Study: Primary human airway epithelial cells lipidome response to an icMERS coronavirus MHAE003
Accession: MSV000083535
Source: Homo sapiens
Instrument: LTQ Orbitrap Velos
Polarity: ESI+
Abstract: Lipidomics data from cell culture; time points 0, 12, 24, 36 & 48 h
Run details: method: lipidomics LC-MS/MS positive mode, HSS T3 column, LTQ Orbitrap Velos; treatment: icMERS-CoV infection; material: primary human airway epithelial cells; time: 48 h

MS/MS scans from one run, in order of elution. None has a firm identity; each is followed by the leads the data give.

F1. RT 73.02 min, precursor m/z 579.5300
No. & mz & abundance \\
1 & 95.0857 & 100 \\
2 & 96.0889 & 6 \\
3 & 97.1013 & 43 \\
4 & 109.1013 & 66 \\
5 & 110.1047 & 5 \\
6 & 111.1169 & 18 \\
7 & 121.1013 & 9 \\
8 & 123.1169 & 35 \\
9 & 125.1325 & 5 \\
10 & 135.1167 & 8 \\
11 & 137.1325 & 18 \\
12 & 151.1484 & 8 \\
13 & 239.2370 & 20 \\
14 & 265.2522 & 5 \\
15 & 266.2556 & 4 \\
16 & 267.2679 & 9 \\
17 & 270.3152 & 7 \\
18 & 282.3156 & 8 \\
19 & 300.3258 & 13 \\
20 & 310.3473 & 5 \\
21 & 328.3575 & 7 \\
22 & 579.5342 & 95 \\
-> Ion formula probably C37H71O4+.
Peak assignments: m/z 95.0857 C7H11+; m/z 97.1013 C7H13+; m/z 109.1013 C8H13+; m/z 111.1169 C8H15+; m/z 121.1013 C9H13+; m/z 123.1169 C9H15+; m/z 125.1325 C9H17+; m/z 135.1167 C10H15+; m/z 137.1325 C10H17+; m/z 151.1484 C11H19+; m/z 239.2370 C16H31O+; m/z 265.2522 C18H33O+; m/z 267.2679 C18H35O+; m/z 579.5342 C37H71O4+ (precursor)

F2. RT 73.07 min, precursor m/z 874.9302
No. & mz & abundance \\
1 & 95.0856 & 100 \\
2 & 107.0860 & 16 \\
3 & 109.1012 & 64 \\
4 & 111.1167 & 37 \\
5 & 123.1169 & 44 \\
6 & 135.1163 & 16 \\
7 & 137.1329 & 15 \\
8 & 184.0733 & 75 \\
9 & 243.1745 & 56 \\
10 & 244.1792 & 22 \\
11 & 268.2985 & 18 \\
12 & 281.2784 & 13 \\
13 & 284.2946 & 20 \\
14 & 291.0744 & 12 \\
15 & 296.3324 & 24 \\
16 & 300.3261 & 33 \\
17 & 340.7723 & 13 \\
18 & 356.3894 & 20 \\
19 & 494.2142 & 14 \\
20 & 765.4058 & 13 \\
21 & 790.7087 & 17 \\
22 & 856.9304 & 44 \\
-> Small ions: 137.1329 C10H17+, 123.1169 C9H15+, 111.1167 C8H15+, 109.1012 C8H13+, 107.0860 C8H11+, 95.0856 C7H11+. No formula scored well. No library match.

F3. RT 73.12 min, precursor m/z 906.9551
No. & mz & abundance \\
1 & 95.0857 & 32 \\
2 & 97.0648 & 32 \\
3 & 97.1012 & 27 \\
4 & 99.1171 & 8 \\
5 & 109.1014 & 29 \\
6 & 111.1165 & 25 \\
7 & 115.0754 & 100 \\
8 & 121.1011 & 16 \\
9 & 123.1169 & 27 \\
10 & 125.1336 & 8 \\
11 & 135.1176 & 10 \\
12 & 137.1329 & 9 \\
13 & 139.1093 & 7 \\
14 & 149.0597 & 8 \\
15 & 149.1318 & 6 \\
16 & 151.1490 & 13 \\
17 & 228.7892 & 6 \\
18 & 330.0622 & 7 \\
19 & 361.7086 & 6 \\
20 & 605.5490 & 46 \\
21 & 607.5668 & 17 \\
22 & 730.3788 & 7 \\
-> Small ions: 151.1490 C11H19+, 137.1329 C10H17+, 135.1176 C10H15+, 125.1336 C9H17+, 123.1169 C9H15+, 121.1011 C9H13+, 111.1165 C8H15+, 109.1014 C8H13+, 99.1171 C7H15+, 97.1012 C7H13+, 95.0857 C7H11+. No formula scored well. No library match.

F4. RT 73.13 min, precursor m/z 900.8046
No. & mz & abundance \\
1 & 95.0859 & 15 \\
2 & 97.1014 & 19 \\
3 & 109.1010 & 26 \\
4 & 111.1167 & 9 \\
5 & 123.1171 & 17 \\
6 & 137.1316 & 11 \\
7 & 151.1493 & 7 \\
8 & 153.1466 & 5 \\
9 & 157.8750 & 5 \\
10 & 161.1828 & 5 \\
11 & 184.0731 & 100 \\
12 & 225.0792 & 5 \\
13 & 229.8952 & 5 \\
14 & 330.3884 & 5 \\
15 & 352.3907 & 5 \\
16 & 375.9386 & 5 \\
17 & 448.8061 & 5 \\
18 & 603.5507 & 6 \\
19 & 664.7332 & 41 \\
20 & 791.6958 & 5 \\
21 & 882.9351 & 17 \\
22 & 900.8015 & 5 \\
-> Small ions: 151.1493 C11H19+, 123.1171 C9H15+, 111.1167 C8H15+, 109.1010 C8H13+, 97.1014 C7H13+, 95.0859 C7H11+. No formula scored well. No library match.

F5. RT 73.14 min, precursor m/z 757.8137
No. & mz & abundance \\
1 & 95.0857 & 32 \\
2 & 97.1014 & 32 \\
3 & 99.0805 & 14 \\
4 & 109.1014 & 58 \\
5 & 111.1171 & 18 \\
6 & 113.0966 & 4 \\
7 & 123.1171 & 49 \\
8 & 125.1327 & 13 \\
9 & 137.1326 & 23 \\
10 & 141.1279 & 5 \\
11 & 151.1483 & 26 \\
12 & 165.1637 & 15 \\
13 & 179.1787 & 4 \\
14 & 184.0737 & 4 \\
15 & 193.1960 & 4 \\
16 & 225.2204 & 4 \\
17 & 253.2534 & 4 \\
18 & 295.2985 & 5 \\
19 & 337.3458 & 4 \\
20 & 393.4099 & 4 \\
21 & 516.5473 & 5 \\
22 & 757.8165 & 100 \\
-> Tentative formulas, best first: C53H105O+ (score 0.61, explains 94%). If right, neutral C53H104O, [M+H]+. If C53H105O+: fragment formulas: 393.4099 C27H53O+, 337.3458 C23H45O+, 295.2985 C20H39O+, 253.2534 C17H33O+, 225.2204 C15H29O+, 193.1960 C14H25+, 179.1787 C13H23+, 165.1637 C12H21+, 151.1483 C11H19+, 141.1279 C9H17O+, 137.1326 C10H17+, 125.1327 C9H17+, 123.1171 C9H15+, 113.0966 C7H13O+, 111.1171 C8H15+, 109.1014 C8H13+, 99.0805 C6H11O+, 97.1014 C7H13+, 95.0857 C7H11+. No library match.

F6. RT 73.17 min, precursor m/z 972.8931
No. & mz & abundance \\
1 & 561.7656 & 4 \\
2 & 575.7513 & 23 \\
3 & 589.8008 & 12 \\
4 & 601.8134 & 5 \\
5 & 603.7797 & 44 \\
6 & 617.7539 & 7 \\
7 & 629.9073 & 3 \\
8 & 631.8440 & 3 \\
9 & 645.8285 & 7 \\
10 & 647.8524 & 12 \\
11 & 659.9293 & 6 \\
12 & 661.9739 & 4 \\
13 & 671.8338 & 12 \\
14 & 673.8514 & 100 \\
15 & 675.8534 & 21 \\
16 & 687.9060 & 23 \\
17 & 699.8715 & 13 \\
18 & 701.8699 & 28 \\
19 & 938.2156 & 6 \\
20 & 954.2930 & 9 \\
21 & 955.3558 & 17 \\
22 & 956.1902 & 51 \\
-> Ion formula probably C62H118NO6+.

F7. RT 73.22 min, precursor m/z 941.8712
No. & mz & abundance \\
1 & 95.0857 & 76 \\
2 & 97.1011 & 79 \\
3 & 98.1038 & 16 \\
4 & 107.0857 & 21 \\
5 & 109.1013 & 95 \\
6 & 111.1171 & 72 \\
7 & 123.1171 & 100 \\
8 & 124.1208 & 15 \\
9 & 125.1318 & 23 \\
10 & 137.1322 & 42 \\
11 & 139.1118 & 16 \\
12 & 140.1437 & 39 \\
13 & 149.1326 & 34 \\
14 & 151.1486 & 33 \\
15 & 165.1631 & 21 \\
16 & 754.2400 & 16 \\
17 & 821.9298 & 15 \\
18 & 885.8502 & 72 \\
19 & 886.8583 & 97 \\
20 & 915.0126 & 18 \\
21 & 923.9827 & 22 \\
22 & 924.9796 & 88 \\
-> Small ions: 151.1486 C11H19+, 149.1326 C11H17+, 140.1437 C9H18N+, 137.1322 C10H17+, 125.1318 C9H17+, 123.1171 C9H15+, 111.1171 C8H15+, 109.1013 C8H13+, 107.0857 C8H11+, 97.1011 C7H13+, 95.0857 C7H11+. No formula scored well. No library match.

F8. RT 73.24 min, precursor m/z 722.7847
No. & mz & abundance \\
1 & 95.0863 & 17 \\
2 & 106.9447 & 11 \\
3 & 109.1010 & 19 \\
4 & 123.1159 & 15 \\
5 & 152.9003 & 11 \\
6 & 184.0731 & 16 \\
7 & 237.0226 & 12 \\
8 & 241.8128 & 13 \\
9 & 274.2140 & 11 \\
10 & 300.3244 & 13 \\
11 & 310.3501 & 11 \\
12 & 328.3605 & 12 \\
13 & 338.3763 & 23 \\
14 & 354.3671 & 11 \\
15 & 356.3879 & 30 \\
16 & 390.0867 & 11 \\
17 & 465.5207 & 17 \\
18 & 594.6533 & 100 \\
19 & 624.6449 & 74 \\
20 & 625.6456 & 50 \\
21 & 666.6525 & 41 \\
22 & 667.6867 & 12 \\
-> Small ions: 109.1010 C8H13+, 95.0863 C7H11+. No formula scored well. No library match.

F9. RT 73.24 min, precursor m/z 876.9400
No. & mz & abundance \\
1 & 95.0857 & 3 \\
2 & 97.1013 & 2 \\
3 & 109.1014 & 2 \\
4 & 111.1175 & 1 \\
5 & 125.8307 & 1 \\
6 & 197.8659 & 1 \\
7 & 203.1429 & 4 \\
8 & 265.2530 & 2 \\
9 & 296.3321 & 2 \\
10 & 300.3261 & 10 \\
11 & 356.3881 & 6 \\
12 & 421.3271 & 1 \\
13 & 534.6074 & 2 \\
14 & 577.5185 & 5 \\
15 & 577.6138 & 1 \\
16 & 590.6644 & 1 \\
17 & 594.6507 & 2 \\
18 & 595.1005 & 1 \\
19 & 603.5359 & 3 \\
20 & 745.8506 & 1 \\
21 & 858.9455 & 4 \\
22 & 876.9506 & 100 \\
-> Small ions: 111.1175 C8H15+, 109.1014 C8H13+, 97.1013 C7H13+, 95.0857 C7H11+. No formula scored well. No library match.

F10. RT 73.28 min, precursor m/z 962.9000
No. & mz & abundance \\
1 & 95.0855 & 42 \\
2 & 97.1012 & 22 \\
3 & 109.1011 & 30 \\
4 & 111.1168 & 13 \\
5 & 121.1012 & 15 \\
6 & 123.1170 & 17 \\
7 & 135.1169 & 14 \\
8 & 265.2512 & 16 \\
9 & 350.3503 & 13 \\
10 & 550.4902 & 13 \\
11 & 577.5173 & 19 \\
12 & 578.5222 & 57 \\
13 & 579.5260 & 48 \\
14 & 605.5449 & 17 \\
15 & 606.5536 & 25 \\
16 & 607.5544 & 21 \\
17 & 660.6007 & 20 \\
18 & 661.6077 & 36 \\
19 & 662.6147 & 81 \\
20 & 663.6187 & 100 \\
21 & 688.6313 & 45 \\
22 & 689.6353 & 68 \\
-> Ion formula probably C61H118NO6+. Class: Glycerolipids. What was isolated is the M+2 isotope of that ion.

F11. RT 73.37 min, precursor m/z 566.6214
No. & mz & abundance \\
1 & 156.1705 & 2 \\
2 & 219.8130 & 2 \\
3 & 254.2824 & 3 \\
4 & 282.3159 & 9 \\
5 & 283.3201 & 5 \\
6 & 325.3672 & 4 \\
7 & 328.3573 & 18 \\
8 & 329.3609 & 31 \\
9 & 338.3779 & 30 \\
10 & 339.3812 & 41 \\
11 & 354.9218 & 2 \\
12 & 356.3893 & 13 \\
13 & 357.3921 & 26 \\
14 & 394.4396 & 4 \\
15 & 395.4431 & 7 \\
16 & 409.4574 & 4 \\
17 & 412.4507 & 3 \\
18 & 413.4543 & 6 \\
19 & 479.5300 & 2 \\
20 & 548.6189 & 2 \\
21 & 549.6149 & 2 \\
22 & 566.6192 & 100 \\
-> Ion formula probably C38H80NO+.

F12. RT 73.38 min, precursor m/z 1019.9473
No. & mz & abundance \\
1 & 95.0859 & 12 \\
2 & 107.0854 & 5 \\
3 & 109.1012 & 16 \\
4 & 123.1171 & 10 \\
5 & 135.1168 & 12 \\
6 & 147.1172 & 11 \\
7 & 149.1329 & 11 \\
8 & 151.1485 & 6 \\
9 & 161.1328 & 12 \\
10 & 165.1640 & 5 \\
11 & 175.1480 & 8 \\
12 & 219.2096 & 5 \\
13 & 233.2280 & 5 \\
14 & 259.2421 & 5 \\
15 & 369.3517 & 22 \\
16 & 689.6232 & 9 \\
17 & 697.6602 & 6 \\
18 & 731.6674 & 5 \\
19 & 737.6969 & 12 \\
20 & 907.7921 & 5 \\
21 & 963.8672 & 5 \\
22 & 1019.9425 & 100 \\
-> Small ions: 165.1640 C12H21+, 161.1328 C12H17+, 151.1485 C11H19+, 149.1329 C11H17+, 147.1172 C11H15+, 135.1168 C10H15+, 123.1171 C9H15+, 109.1012 C8H13+, 107.0854 C8H11+, 95.0859 C7H11+. No formula scored well. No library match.

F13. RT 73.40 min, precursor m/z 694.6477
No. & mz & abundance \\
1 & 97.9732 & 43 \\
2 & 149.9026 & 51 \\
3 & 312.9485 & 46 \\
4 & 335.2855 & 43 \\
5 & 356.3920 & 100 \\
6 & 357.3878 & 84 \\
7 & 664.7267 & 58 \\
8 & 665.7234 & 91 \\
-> Ion formula probably C47H84NO2+. This ion alone may not settle the call.

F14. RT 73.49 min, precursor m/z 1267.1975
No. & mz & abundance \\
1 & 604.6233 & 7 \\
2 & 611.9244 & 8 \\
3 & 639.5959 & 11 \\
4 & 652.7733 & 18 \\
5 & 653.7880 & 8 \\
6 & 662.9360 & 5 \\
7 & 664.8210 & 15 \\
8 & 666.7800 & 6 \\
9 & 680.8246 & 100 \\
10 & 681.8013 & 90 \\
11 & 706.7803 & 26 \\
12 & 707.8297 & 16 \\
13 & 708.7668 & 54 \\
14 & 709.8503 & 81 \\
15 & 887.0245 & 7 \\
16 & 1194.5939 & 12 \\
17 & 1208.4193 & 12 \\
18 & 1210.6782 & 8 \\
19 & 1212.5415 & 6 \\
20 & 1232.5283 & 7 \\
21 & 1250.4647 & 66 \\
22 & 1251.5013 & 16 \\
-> Ion formula probably C86H156NO4+. This ion alone may not settle the call. Much of the strong signal is not assigned to this ion.

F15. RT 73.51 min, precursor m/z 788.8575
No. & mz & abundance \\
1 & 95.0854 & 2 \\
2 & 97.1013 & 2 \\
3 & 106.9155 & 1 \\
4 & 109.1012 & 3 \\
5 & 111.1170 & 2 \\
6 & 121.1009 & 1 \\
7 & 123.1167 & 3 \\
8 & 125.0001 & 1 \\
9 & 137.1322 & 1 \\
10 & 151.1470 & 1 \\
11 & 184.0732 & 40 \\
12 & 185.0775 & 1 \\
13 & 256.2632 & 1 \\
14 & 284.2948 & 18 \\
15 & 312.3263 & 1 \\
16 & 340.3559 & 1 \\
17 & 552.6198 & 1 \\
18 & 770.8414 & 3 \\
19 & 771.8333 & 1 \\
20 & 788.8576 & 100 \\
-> Small ions: 123.1167 C9H15+, 109.1012 C8H13+, 95.0854 C7H11+. No formula scored well. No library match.

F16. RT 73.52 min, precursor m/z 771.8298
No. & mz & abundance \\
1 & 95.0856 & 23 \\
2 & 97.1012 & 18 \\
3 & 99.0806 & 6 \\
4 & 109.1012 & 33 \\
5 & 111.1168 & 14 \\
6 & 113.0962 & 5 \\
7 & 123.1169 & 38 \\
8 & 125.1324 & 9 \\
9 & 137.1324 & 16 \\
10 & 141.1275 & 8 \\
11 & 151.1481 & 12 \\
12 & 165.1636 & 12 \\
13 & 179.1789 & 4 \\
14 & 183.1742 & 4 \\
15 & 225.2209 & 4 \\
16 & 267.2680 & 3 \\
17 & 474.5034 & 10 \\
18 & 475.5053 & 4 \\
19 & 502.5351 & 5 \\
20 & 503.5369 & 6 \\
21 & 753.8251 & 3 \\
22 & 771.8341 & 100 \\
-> Small ions: 165.1636 C12H21+, 151.1481 C11H19+, 137.1324 C10H17+, 125.1324 C9H17+, 123.1169 C9H15+, 111.1168 C8H15+, 109.1012 C8H13+, 97.1012 C7H13+, 95.0856 C7H11+. No formula scored well. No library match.

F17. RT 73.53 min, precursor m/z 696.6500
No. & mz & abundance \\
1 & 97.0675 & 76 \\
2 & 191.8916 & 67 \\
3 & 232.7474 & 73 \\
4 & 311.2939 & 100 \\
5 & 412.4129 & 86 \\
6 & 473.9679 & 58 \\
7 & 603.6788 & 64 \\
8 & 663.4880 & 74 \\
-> Ion formula C43H86NO5+; adduct and structure open.

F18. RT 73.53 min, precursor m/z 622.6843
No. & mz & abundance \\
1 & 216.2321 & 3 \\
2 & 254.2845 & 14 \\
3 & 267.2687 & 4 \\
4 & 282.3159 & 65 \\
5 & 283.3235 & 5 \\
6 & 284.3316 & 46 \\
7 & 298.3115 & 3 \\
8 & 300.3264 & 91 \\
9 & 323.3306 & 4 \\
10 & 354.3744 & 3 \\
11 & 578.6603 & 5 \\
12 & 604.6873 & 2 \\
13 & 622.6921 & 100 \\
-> Tentative formulas, best first: C42H88NO+ (score 0.78, explains 97%). If C42H88NO+: fragment formulas: 578.6603 C40H84N+, 323.3306 C22H43O+, 300.3264 C19H42NO+, 284.3316 C19H42N+, 282.3159 C19H40N+, 267.2687 C18H35O+, 254.2845 C17H36N+. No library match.

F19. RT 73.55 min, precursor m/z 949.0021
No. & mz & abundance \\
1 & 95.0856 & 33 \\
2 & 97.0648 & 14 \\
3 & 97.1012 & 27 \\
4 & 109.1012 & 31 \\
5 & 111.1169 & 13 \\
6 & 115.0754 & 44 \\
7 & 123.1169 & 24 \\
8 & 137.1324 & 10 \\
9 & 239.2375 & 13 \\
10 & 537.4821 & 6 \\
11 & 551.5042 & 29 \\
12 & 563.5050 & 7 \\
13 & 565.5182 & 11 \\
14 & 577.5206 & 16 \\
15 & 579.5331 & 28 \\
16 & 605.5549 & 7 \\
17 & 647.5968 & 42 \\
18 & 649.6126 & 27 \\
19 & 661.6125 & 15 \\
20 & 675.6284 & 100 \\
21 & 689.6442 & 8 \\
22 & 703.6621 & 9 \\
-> Small ions: 137.1324 C10H17+, 123.1169 C9H15+, 111.1169 C8H15+, 109.1012 C8H13+, 97.1012 C7H13+, 95.0856 C7H11+. No formula scored well. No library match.

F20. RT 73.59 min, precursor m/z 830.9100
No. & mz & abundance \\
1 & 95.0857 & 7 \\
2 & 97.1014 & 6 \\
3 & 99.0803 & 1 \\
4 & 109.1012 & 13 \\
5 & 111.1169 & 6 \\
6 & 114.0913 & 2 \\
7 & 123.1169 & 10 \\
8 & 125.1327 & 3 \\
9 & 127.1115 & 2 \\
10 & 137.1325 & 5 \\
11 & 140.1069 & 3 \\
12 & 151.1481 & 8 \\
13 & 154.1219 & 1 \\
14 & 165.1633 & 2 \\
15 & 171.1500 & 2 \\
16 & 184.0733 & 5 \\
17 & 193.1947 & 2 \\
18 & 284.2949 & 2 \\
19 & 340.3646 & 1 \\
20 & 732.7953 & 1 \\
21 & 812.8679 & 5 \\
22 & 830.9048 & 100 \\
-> Small ions: 171.1500 C9H19N2O+, 151.1481 C11H19+, 137.1325 C10H17+, 125.1327 C9H17+, 123.1169 C9H15+, 111.1169 C8H15+, 109.1012 C8H13+, 97.1014 C7H13+, 95.0857 C7H11+. No formula scored well. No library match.

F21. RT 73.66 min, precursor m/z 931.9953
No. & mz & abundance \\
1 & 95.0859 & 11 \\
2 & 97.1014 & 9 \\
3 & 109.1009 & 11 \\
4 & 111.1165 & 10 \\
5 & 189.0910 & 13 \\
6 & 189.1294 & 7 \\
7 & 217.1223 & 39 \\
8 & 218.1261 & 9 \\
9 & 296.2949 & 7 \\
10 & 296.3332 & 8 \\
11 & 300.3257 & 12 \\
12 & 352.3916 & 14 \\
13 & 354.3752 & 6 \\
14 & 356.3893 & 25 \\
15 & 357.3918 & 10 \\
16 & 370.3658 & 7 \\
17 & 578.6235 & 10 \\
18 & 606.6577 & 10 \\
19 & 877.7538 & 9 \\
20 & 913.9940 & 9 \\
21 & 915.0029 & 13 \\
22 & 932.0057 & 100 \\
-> Small ions: 111.1165 C8H15+, 109.1009 C8H13+, 97.1014 C7H13+, 95.0859 C7H11+. No formula scored well. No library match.

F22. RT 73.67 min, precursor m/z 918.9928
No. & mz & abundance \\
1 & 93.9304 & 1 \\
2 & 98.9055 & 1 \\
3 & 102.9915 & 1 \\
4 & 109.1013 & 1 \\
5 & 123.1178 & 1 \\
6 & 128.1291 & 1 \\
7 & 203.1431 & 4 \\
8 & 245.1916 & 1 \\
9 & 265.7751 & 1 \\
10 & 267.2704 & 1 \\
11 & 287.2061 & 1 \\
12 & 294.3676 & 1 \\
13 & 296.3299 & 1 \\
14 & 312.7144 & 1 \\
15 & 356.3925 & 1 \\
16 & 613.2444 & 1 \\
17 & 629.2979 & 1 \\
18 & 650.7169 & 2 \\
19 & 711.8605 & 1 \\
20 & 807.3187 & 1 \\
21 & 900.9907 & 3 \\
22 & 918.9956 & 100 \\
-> Small ions: 123.1178 C9H15+, 109.1013 C8H13+. No formula scored well. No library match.
